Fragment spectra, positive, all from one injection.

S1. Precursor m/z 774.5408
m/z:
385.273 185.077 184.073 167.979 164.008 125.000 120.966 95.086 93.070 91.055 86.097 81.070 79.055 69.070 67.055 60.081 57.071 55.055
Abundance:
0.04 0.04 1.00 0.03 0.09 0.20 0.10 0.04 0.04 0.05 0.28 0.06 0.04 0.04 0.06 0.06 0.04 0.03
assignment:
- - [C5H15NO4P+] - - [C2H6O4P+] - [C7H11+] [C7H9+] [C7H7+] [C5H12N+] [C6H9+] [C6H7+] - [C5H7+] [C3H10N+] [C4H9+] -
What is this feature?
Ion formula probably C45H77NO7P+. This scan alone may not settle the call. Confidence 0.70. Observed at 322 s.

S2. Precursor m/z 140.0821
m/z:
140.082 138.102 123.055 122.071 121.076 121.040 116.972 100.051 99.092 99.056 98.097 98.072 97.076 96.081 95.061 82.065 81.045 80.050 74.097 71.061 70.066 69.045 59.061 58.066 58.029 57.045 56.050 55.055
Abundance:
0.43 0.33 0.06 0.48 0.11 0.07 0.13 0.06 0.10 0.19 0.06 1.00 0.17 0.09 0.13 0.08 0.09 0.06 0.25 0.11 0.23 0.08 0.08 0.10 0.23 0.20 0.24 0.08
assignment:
[precursor] - [C6H7N2O+] [C6H8N3+] - - - [C3H6N3O+] - [C4H7N2O+] - [C4H8N3+] [C5H9N2+] - [C5H7N2+] [C5H8N+] [C4H5N2+] [C5H6N+] - [C3H7N2+] [C4H8N+] [C3H5N2+] [C2H7N2+] [C3H8N+] [C2H4NO+] [C2H5N2+] [C3H6N+] [C4H7+]
Which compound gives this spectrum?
Likely formula C6H9N3O ([M+H]+, ion C6H10N3O+). Confidence 0.84. Observed at 318 s.

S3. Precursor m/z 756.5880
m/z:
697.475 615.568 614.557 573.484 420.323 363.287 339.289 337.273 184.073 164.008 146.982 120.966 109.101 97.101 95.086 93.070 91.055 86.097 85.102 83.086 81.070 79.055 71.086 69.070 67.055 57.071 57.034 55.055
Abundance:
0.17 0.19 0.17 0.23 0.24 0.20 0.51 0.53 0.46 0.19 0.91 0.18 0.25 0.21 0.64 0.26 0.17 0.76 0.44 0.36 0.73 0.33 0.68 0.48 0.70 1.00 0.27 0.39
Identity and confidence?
Neutral losses: C2H8NO4P to 615.568. Small ions: 109.101 C8H13+, 97.101 C7H13+, 95.086 C7H11+, 93.070 C7H9+, 91.055 C7H7+, 86.097 C5H12N+, 85.102 C6H13+, 83.086 C6H11+, 81.070 C6H9+, 79.055 C6H7+, 71.086 C5H11+, 69.070 C5H9+, 67.055 C5H7+. Observed at 326 s.

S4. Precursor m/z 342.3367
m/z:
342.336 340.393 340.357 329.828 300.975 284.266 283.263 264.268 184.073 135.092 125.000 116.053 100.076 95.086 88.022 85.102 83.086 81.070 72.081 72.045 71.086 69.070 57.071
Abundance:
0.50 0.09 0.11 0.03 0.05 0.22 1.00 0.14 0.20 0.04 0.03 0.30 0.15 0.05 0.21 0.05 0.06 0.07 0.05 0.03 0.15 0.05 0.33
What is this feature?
Ion formula probably C21H44NO2+. Observed at 322 s.

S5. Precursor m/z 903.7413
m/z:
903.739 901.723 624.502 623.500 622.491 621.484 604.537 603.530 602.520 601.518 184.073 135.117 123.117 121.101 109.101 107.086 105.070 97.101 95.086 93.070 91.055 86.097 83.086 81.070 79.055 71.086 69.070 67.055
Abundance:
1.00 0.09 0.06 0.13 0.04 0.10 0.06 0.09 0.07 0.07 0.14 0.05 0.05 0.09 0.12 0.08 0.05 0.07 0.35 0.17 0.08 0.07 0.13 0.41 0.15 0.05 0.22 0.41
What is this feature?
Small ions: 135.117 C10H15+, 123.117 C9H15+, 121.101 C9H13+, 109.101 C8H13+, 107.086 C8H11+, 105.070 C8H9+, 97.101 C7H13+, 95.086 C7H11+, 93.070 C7H9+, 91.055 C7H7+, 86.097 C5H12N+, 83.086 C6H11+, 81.070 C6H9+, 79.055 C6H7+, 71.086 C5H11+, 69.070 C5H9+, 67.055 C5H7+. Observed at 323 s.

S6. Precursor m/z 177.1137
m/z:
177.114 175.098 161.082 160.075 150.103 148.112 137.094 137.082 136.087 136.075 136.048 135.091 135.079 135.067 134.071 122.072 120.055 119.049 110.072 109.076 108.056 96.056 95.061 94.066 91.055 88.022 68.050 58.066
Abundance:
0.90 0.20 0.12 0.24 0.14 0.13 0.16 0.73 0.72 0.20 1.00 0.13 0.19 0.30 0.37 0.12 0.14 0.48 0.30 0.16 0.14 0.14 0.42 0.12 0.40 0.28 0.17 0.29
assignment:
[precursor] - [C8H9N4+] - [C8H12N3+] - - [C6H9N4+] [C7H10N3+] [C6H8N4+•] - [C8H11N2+] [C7H9N3+•] [C6H7N4+] [C7H8N3+] [C6H8N3+] - - [C5H8N3+] [C6H9N2+] [C5H6N3+] [C4H6N3+] [C5H7N2+] [C6H8N+] [C7H7+] - [C4H6N+] [C3H8N+]
Annotation?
The ion is C9H13N4+. Confidence 0.99. Observed at 326 s.

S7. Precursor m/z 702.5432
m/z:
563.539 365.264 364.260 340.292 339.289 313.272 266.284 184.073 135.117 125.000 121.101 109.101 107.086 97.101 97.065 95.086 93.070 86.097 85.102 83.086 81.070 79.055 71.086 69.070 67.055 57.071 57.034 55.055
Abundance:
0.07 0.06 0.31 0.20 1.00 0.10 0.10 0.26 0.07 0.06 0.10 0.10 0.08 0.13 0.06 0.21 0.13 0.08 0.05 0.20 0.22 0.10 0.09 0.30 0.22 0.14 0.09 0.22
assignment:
- - - - - - [C18H36N+] [C5H15NO4P+] [C10H15+] [C2H6O4P+] [C9H13+] [C8H13+] [C8H11+] [C7H13+] [C6H9O+] [C7H11+] [C7H9+] [C5H12N+] [C6H13+] [C6H11+] [C6H9+] [C6H7+] [C5H11+] [C5H9+] [C5H7+] [C4H9+] [C3H5O+] [C4H7+]
Identity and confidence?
The ion is C39H77NO7P+. Confidence 1.00. Observed at 321 s.

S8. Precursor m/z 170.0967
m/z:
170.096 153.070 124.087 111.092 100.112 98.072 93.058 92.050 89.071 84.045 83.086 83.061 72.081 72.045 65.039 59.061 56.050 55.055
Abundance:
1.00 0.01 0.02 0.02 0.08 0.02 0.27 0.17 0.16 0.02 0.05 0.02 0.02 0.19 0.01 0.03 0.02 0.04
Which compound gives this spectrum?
The ion is C12H12N+. Observed at 328 s.

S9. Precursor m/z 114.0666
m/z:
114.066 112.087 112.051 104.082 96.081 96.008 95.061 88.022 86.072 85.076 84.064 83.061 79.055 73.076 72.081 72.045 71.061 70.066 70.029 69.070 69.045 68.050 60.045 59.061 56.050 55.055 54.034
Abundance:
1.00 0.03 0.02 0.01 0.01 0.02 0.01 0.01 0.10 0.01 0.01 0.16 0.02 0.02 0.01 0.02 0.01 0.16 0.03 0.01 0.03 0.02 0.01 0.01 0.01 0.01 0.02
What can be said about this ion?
The ion is C4H8N3O+. Observed at 327 s.

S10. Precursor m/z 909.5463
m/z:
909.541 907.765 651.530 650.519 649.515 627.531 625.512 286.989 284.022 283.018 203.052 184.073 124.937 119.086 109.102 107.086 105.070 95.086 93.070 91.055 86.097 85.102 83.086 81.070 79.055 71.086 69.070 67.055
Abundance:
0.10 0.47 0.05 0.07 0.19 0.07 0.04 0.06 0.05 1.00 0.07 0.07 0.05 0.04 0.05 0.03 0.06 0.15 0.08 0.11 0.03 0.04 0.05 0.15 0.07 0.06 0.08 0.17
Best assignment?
Ion formula probably C47H83NaO13P+. Observed at 327 s.

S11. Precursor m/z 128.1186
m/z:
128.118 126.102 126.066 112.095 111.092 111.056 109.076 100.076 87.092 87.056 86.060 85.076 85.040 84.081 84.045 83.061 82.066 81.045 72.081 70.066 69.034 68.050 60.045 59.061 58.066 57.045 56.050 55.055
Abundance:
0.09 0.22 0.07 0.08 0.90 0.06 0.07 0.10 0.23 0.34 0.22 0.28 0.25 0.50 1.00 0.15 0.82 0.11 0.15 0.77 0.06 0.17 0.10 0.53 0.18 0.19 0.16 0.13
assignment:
[precursor] - - - [C6H11N2+] - - - [C4H11N2+] - - [C4H9N2+] - [C5H10N+] - [C4H7N2+] [C5H8N+] - [C4H10N+] [C4H8N+] - [C4H6N+] - [C2H7N2+] [C3H8N+] [C2H5N2+] [C3H6N+] [C4H7+]
Best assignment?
The ion is C6H14N3+. Confidence 0.99. Observed at 325 s.

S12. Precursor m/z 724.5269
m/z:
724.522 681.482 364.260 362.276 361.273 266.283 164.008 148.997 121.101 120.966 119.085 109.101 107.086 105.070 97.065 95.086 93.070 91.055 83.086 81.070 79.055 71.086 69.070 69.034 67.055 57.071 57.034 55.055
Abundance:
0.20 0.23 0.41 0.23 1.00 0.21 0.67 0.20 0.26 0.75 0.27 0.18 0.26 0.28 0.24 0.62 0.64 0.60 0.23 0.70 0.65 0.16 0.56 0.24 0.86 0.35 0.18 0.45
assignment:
[precursor] - - - - - - - [C9H13+] - [C9H11+] [C8H13+] [C8H11+] [C8H9+] [C6H9O+] [C7H11+] [C7H9+] [C7H7+] [C6H11+] [C6H9+] [C6H7+] [C5H11+] [C5H9+] [C4H5O+] [C5H7+] [C4H9+] [C3H5O+] [C4H7+]
What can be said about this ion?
The ion is C41H75NO7P+. This scan alone may not settle the call. Confidence 0.93. Observed at 318 s.

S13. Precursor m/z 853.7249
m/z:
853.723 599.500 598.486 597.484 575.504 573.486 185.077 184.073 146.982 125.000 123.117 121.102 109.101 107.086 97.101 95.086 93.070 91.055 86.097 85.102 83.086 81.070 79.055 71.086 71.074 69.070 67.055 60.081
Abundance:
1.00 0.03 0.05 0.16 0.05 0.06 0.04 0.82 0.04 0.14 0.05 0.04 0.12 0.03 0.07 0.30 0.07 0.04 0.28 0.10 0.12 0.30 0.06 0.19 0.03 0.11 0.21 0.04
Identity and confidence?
Small ions: 123.117 C9H15+, 109.101 C8H13+, 97.101 C7H13+, 95.086 C7H11+, 93.070 C7H9+, 86.097 C5H12N+, 85.102 C6H13+, 83.086 C6H11+, 81.070 C6H9+, 79.055 C6H7+, 71.086 C5H11+, 69.070 C5H9+, 67.055 C5H7+. Observed at 319 s.

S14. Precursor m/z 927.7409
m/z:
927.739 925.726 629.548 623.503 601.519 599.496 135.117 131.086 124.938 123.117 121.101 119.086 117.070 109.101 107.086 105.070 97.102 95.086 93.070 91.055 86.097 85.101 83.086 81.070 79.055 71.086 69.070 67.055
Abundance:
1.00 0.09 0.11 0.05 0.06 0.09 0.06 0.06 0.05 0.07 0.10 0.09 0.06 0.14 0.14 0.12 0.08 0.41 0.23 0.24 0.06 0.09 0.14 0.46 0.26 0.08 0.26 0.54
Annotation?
Small ions: 135.117 C10H15+, 131.086 C10H11+, 123.117 C9H15+, 121.101 C9H13+, 119.086 C9H11+, 117.070 C9H9+, 109.101 C8H13+, 107.086 C8H11+, 105.070 C8H9+, 97.102 C7H13+, 95.086 C7H11+, 93.070 C7H9+, 91.055 C7H7+, 86.097 C5H12N+, 85.101 C6H13+, 83.086 C6H11+, 81.070 C6H9+, 79.055 C6H7+, 71.086 C5H11+, 69.070 C5H9+, 67.055 C5H7+. Observed at 324 s.

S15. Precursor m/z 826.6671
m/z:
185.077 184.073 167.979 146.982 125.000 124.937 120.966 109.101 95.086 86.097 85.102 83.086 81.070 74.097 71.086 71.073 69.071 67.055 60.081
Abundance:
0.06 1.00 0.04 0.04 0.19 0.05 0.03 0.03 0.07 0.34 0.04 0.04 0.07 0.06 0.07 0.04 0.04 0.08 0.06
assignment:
- - - [C2H5NaO4P+] - - - - [C7H11+] [C5H12N+] [C6H13+] - [C6H9+] [C4H12N+] [C5H11+] - [C5H9+] [C5H7+] [C3H10N+]
Best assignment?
Ion formula probably C46H94NNaO7P+. Likely class: Glycerophospholipids. Another ion of the same compound would help confirm this. Confidence 0.84. Observed at 317 s.

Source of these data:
Mass spectrometer: Q Exactive Plus
Study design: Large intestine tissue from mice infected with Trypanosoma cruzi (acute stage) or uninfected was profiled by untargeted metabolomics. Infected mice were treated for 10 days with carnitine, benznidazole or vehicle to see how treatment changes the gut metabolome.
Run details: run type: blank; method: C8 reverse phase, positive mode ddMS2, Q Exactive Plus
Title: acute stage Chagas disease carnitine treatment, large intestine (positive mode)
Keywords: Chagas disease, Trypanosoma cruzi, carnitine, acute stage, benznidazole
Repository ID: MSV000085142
